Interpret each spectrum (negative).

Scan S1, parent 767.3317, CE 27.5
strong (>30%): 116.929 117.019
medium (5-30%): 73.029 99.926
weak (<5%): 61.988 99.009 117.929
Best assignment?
Fragments with one fitting formula: 117.019 C4H5O4-, 73.029 C3H5O2-.

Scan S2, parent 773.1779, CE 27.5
strong (>30%): 169.014 [C7H5O5-] 487.109 [C20H23O14-]
medium (5-30%): 71.014 [C3H3O2-] 78.959 93.035 [C6H5O-] 96.970 107.014 111.045 [C6H7O2-] 123.009 125.024 [C6H5O3-] 151.004 152.011 155.035 [C7H7O4-] 211.025 [C9H7O6-] 285.070 331.065 469.099 [C20H21O13-] 488.112
weak (<5%): 59.014 83.050 108.022 109.029 [C6H5O2-] 111.009 [C5H3O3-] 135.045 [C8H7O2-] 137.024 [C7H5O3-] 139.004 173.045 191.056
Best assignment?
Ion C32H37O22-, likely [M-H]- of C32H38O22; structure open. (p = 0.85).

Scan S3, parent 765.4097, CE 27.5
strong (>30%): 80.965 [HO3S-] 765.410 [C37H65O14S- precursor]
medium (5-30%): 71.014 [C3H3O2-] 78.986 [CH3O2S-] 79.957 94.981 [CH3O3S-] 148.991 [C4H5O4S-] 152.986 [C3H5O5S-] 164.986 [C4H5O5S-] 225.007 [C6H9O7S-]
weak (<5%): 73.029 87.009 97.029 101.024 106.981 [C2H3O3S-] 122.976 [C2H3O4S-] 125.024 [C6H5O3-] 134.976 [C3H3O4S-] 136.991 206.997 255.233 509.170
Which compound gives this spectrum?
Tentative composition C37H65O14S-. (p = 0.50).

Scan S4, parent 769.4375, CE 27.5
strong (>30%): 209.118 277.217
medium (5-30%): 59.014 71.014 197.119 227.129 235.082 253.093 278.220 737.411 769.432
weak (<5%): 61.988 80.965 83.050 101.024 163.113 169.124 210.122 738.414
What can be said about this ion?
Mass differences fit CH4O to 737.411. Fragments with one fitting formula: 71.014 C3H3O2-, 59.014 C2H3O2-.

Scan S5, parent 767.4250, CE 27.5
strong (>30%): 80.965 [HO3S-] 767.425 [C37H67O14S- precursor]
medium (5-30%): 71.014 [C3H3O2-] 78.986 [CH3O2S-] 79.957 94.981 [CH3O3S-] 134.976 [C3H3O4S-] 148.991 [C4H5O4S-] 152.986 [C3H5O5S-] 164.986 [C4H5O5S-] 225.007 [C6H9O7S-]
weak (<5%): 63.962 73.029 78.959 85.030 [C4H5O2-] 87.009 96.960 97.029 101.024 106.981 122.976 [C2H3O4S-] 125.024 [C6H5O3-] 206.996 255.233 [C16H31O2-] 277.217 279.233 511.182 537.274
What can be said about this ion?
A weak lead: SQDG 28:1;O2, C37H68O14S, [M-H]-. (p = 0.78).

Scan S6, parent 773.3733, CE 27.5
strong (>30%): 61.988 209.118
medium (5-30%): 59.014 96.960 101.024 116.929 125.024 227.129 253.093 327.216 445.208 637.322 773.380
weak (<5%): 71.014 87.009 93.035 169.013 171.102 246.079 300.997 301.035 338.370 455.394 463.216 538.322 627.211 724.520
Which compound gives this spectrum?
Fragments with one fitting formula: 101.024 C4H5O3-, 59.014 C2H3O2-.

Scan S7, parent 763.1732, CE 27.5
strong (>30%): 135.030 [C4H7O5-] 241.051 [C14H9O4-] 285.040 [C15H9O6-] 465.104 [C21H21O12-]
medium (5-30%): 59.014 [C2H3O2-] 75.009 [C2H3O3-] 89.024 [C3H5O3-] 125.024 [C6H5O3-] 137.025 [C7H5O3-] 149.024 [C8H5O3-] 161.024 [C9H5O3-] 164.011 165.019 [C8H5O4-] 166.027 [C8H6O4-•] 167.035 [C8H7O4-] 175.040 [C10H7O3-] 192.007 199.040 [C12H7O3-] 217.050 [C12H9O4-] 243.030 [C13H7O5-] 286.044 297.061 [C13H13O8-] 329.087 [C14H17O9-] 339.072 [C15H15O9-] 355.066 466.110
weak (<5%): 138.032 193.015 [C9H5O5-]
What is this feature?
Tentative composition C34H35O20-. (p = 0.63).

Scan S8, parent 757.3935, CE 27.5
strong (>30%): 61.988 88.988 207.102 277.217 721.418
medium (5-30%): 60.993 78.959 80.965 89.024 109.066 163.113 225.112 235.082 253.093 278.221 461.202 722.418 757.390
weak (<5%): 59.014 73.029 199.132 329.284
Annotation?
Mass differences fit HCl to 721.418. Fragments with one fitting formula: 163.113 C11H15O-, 109.066 C7H9O-, 89.024 C3H5O3-.

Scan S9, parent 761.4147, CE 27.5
strong (>30%): 80.965 [HO3S-] 761.413 [C38H65O13S- precursor]
medium (5-30%): 61.988 71.014 [C3H3O2-] 78.986 [CH3O2S-] 79.957 94.981 [CH3O3S-] 134.976 [C3H3O4S-] 148.991 [C4H5O4S-] 152.986 [C3H5O5S-] 164.986 [C4H5O5S-] 225.008 [C6H9O7S-] 255.233 [C16H31O2-]
weak (<5%): 59.014 63.962 73.029 78.959 85.030 [C4H5O2-] 87.009 [C3H3O3-] 96.960 101.024 106.981 [C2H3O3S-] 122.976 [C2H3O4S-] 125.024 [C6H5O3-] 206.996 271.227 505.175 [C22H33O11S-]
What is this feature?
A weak lead: SQDG 29:3;O, C38H66O13S, [M-H]-. (p = 0.56).

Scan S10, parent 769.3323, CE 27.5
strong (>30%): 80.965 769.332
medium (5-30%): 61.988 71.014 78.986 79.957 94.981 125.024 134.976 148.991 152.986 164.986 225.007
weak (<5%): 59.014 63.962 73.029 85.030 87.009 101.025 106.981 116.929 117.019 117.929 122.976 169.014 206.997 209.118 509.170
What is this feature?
Fragments with one fitting formula: 125.024 C6H5O3-, 85.030 C4H5O2-, 73.029 C3H5O2-, 71.014 C3H3O2-.

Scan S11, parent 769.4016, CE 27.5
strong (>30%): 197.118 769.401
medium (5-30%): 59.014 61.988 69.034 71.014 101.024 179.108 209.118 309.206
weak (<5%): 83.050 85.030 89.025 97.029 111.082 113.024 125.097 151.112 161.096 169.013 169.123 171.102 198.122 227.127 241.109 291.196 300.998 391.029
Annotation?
Fragments with one fitting formula: 113.024 C5H5O3-, 111.082 C7H11O-, 101.024 C4H5O3-, 89.025 C3H5O3-, 71.014 C3H3O2-, 69.034 C4H5O-, 59.014 C2H3O2-.

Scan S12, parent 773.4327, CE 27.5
strong (>30%): 209.118 [C12H17O3-] 327.218 [C18H31O5-]
medium (5-30%): 61.988 85.030 [C4H5O2-] 171.103 [C9H15O3-] 210.122 211.134 [C12H19O3-] 227.129 [C12H19O4-] 235.082 [C9H15O7-] 253.093 [C9H17O8-] 309.207 [C18H29O4-] 328.220
weak (<5%): 59.014 [C2H3O2-] 71.014 [C3H3O2-] 83.050 [C5H7O-] 89.024 96.960 101.024 [C4H5O3-] 113.024 116.928 161.045 163.113 165.128 229.144 [C12H21O4-] 291.197 563.305
Annotation?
Tentative composition C39H65O15-. (p = 0.59).

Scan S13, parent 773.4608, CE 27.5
strong (>30%): 78.959 [O3P-] 152.996 [C3H6O5P-] 537.247 [C24H42O11P-] 773.462 [C40H70O12P- precursor]
medium (5-30%): 96.969 [H2O4P-] 171.006 [C3H8O6P-] 171.103 [C9H15O3-] 197.118 [C11H17O3-] 211.134 [C12H19O3-] 253.217 [C16H29O2-] 255.233 [C16H31O2-] 279.232 291.197 [C18H27O3-] 309.207 [C18H29O4-] 519.235 538.249
weak (<5%): 61.988 97.029 125.097 137.097 185.118 209.118 227.032 [C6H12O7P-] 254.219 280.236 281.248 289.181 445.195
Identity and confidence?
Tentative composition C40H70O12P-.

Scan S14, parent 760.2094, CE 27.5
strong (>30%): 61.988 161.024 [C9H5O3-] 323.077 [C15H15O8-]
medium (5-30%): 75.009 [C2H3O3-] 133.030 [C8H5O2-] 135.045 [C8H7O2-] 163.040 [C9H7O3-] 178.027 [C9H6O4-•] 179.035 [C9H7O4-] 181.051 [C9H9O4-] 193.050 [C10H9O4-] 221.045 [C11H9O5-] 475.123 517.135 [C25H25O12-] 532.124 534.137 535.144 697.213
weak (<5%): 59.014 [C2H3O2-] 71.014 [C3H3O2-] 125.024 134.037 137.024 [C7H5O3-] 151.040 169.014 [C7H5O5-] 177.056 [C10H9O3-] 211.060 516.126
Which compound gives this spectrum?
Tentative composition C35H38NO18-. (p = 0.63).

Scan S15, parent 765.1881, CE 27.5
strong (>30%): 241.051 [C14H9O4-] 285.040 [C15H9O6-] 465.103 [C21H21O12-]
medium (5-30%): 59.014 [C2H3O2-] 109.030 [C6H5O2-] 125.024 [C6H5O3-] 137.024 [C7H5O3-] 149.024 [C8H5O3-] 161.024 [C9H5O3-] 163.040 [C9H7O3-] 164.011 165.019 [C8H5O4-] 166.027 [C8H6O4-•] 167.035 [C8H7O4-] 175.040 [C10H7O3-] 176.011 193.014 [C9H5O5-] 199.040 [C12H7O3-] 217.051 [C12H9O4-] 243.030 [C13H7O5-] 286.043 329.088 [C14H17O9-] 339.071 355.066
weak (<5%): 138.032 192.006 201.020 466.106
Identity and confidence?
Tentative composition C34H37O20-. (p = 0.59).

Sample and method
Organism listed for the study: Rosa multiflora
Mass spectrometer: Q Exactive
Project: Reference metabolome of Rosa multiflora, several tissues, redundant spectra removed
